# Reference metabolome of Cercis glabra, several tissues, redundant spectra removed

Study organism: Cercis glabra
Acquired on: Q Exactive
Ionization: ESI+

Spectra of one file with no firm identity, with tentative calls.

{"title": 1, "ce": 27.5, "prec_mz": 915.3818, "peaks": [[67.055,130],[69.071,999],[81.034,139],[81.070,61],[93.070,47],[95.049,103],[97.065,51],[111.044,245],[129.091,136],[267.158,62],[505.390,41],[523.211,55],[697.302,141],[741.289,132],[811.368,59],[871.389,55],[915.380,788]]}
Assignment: Fragments with one fitting formula: 129.091 C7H13O2+, 111.044 C6H7O2+, 97.065 C6H9O+, 95.049 C6H7O+, 81.070 C6H9+, 81.034 C5H5O+, 69.071 C5H9+, 67.055 C5H7+.

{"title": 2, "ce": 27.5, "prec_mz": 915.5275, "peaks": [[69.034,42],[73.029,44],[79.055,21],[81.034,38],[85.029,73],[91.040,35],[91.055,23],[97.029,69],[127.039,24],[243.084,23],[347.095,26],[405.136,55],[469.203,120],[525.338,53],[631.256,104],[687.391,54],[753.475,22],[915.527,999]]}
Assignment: Precursor loses C6H10O5 to 753.475. Fragments with one fitting formula: 127.039 C6H7O3+, 97.029 C5H5O2+, 91.055 C7H7+, 91.040 C3H7O3+, 85.029 C4H5O2+, 81.034 C5H5O+, 79.055 C6H7+, 73.029 C3H5O2+, 69.034 C4H5O+. Often a marker: 91.055 (benzyl or tropylium); isomers are possible.

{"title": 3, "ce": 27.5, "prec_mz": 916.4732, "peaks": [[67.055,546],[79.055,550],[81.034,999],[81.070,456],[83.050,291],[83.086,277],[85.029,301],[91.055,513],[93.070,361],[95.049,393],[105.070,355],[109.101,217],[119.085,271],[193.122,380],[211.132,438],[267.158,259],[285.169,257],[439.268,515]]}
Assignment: Fragments with one fitting formula: 119.085 C9H11+, 109.101 C8H13+, 105.070 C8H9+, 95.049 C6H7O+, 93.070 C7H9+, 91.055 C7H7+, 85.029 C4H5O2+, 83.086 C6H11+, 83.050 C5H7O+, 81.070 C6H9+, 81.034 C5H5O+, 79.055 C6H7+, 67.055 C5H7+. Often a marker: 91.055 (benzyl or tropylium); isomers are possible.

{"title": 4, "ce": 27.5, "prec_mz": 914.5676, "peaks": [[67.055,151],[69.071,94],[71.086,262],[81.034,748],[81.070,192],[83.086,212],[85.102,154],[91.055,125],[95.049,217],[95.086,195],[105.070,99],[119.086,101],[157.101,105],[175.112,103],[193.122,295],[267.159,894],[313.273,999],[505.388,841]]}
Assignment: Fragments with one fitting formula: 157.101 C12H13+, 119.086 C9H11+, 105.070 C8H9+, 95.086 C7H11+, 95.049 C6H7O+, 91.055 C7H7+, 85.102 C6H13+, 83.086 C6H11+, 81.070 C6H9+, 81.034 C5H5O+, 71.086 C5H11+, 69.071 C5H9+, 67.055 C5H7+.

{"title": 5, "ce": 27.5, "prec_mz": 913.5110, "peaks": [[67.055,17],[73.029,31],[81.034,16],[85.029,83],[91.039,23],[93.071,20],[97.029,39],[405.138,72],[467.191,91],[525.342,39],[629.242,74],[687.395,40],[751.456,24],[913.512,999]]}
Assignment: Fragments with one fitting formula: 97.029 C5H5O2+, 93.071 C7H9+, 91.039 C3H7O3+, 85.029 C4H5O2+, 81.034 C5H5O+, 73.029 C3H5O2+.

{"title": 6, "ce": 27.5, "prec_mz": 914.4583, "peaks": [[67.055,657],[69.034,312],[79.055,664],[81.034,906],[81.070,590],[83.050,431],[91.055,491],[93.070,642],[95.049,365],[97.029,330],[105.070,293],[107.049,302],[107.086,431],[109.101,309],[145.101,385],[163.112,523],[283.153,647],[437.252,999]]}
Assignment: Fragments with one fitting formula: 145.101 C11H13+, 109.101 C8H13+, 107.086 C8H11+, 107.049 C7H7O+, 105.070 C8H9+, 97.029 C5H5O2+, 95.049 C6H7O+, 93.070 C7H9+, 91.055 C7H7+, 83.050 C5H7O+, 81.070 C6H9+, 81.034 C5H5O+, 79.055 C6H7+, 69.034 C4H5O+, 67.055 C5H7+. Often a marker: 91.055 (benzyl or tropylium); isomers are possible.

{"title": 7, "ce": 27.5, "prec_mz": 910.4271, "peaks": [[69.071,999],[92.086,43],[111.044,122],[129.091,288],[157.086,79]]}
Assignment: Fragments with one fitting formula: 111.044 C6H7O2+, 69.071 C5H9+.

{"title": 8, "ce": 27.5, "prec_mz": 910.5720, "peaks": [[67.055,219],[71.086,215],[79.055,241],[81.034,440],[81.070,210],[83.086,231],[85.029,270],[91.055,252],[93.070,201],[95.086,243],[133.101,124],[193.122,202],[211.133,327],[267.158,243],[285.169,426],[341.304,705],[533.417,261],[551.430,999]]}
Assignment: Likely formula C45H80O17 ([M+NH4]+, ion C45H84NO17+). Confidence 0.80.
Peaks: 551.430: C33H59O6+; 285.169: C15H25O5+; 211.133: C12H19O3+; 193.122: C12H17O2+; 133.101: C10H13+; 95.086: C7H11+; 93.070: C7H9+; 91.055: C7H7+; 85.029: C4H5O2+; 83.086: C6H11+; 81.070: C6H9+; 81.034: C5H5O+; 79.055: C6H7+; 71.086: C5H11+; 67.055: C5H7+

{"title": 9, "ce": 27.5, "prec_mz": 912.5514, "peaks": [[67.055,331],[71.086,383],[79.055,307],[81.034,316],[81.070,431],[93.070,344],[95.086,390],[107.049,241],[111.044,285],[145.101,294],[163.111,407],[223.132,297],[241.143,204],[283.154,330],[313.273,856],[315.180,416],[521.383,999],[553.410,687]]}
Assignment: Likely formula C44H78O18 ([M+NH4]+, ion C44H82NO18+). Confidence 0.81.
Peaks: 553.410: C32H57O7+; 521.383: C31H53O6+; 315.180: C16H27O6+; 313.273: C19H37O3+; 283.154: C15H23O5+; 241.143: C13H21O4+; 223.132: C13H19O3+; 163.111: C11H15O+; 145.101: C11H13+; 111.044: C6H7O2+; 107.049: C7H7O+; 95.086: C7H11+; 93.070: C7H9+; 81.070: C6H9+; 81.034: C5H5O+; 79.055: C6H7+; 71.086: C5H11+; 67.055: C5H7+

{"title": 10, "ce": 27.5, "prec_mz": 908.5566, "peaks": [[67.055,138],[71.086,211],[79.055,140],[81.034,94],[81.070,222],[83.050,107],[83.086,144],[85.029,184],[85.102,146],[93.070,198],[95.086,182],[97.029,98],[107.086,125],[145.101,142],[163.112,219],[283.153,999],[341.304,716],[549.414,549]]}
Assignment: Likely formula C45H78O17 ([M+NH4]+, ion C45H82NO17+). Confidence 0.77.
Peaks: 549.414: C33H57O6+; 341.304: C21H41O3+; 283.153: C15H23O5+; 163.112: C11H15O+; 145.101: C11H13+; 107.086: C8H11+; 97.029: C5H5O2+; 95.086: C7H11+; 93.070: C7H9+; 85.102: C6H13+; 85.029: C4H5O2+; 83.086: C6H11+; 83.050: C5H7O+; 81.070: C6H9+; 81.034: C5H5O+; 79.055: C6H7+; 71.086: C5H11+; 67.055: C5H7+

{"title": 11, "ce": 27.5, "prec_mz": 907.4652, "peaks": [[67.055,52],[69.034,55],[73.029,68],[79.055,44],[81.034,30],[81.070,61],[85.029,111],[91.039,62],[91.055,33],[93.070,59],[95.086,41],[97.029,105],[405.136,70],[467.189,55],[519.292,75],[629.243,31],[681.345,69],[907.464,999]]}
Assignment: Likely formula C45H72O17 ([M+Na]+, ion C45H72NaO17+). Confidence 0.85.
Peaks: 907.464: precursor; 681.345: C33H54NaO13+; 519.292: C27H44NaO8+; 467.189: C21H32NaO10+; 405.136: C15H26NaO11+; 97.029: C5H5O2+; 95.086: C7H11+; 93.070: C7H9+; 91.055: C7H7+; 91.039: C3H7O3+; 85.029: C4H5O2+; 81.070: C6H9+; 81.034: C5H5O+; 79.055: C6H7+; 73.029: C3H5O2+; 69.034: C4H5O+; 67.055: C5H7+

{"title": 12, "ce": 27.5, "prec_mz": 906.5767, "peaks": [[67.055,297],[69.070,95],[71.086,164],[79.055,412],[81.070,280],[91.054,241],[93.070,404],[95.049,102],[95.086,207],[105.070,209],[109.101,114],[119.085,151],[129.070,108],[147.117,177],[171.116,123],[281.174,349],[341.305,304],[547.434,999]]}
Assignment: Fragments with one fitting formula: 171.116 C13H15+, 147.117 C11H15+, 129.070 C10H9+, 119.085 C9H11+, 109.101 C8H13+, 105.070 C8H9+, 95.086 C7H11+, 95.049 C6H7O+, 93.070 C7H9+, 91.054 C7H7+, 81.070 C6H9+, 79.055 C6H7+, 71.086 C5H11+, 69.070 C5H9+, 67.055 C5H7+. Often a marker: 91.054 (benzyl or tropylium); isomers are possible.

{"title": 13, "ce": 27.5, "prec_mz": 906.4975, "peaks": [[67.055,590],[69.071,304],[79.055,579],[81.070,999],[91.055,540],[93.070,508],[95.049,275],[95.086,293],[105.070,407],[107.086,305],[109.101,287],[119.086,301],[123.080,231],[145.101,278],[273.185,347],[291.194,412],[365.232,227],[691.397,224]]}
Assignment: Fragments with one fitting formula: 145.101 C11H13+, 123.080 C8H11O+, 119.086 C9H11+, 109.101 C8H13+, 107.086 C8H11+, 105.070 C8H9+, 95.086 C7H11+, 95.049 C6H7O+, 93.070 C7H9+, 91.055 C7H7+, 81.070 C6H9+, 79.055 C6H7+, 69.071 C5H9+, 67.055 C5H7+. Often a marker: 91.055 (benzyl or tropylium); isomers are possible.

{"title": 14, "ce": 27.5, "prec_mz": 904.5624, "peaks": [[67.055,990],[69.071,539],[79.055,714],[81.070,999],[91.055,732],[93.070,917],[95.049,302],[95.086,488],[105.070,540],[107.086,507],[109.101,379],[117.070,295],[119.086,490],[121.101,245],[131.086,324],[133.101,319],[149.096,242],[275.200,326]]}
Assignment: Fragments with one fitting formula: 149.096 C10H13O+, 133.101 C10H13+, 131.086 C10H11+, 121.101 C9H13+, 119.086 C9H11+, 117.070 C9H9+, 109.101 C8H13+, 107.086 C8H11+, 105.070 C8H9+, 95.086 C7H11+, 95.049 C6H7O+, 93.070 C7H9+, 91.055 C7H7+, 81.070 C6H9+, 79.055 C6H7+, 69.071 C5H9+, 67.055 C5H7+. Often a marker: 91.055 (benzyl or tropylium); isomers are possible.

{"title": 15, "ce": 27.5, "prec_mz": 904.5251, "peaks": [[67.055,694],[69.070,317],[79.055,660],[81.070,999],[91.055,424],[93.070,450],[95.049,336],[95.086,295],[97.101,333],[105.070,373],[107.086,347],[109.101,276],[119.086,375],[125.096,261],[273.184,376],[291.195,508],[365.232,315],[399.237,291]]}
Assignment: Fragments with one fitting formula: 125.096 C8H13O+, 119.086 C9H11+, 109.101 C8H13+, 107.086 C8H11+, 105.070 C8H9+, 97.101 C7H13+, 95.086 C7H11+, 95.049 C6H7O+, 93.070 C7H9+, 91.055 C7H7+, 81.070 C6H9+, 79.055 C6H7+, 69.070 C5H9+, 67.055 C5H7+. Often a marker: 91.055 (benzyl or tropylium); isomers are possible.
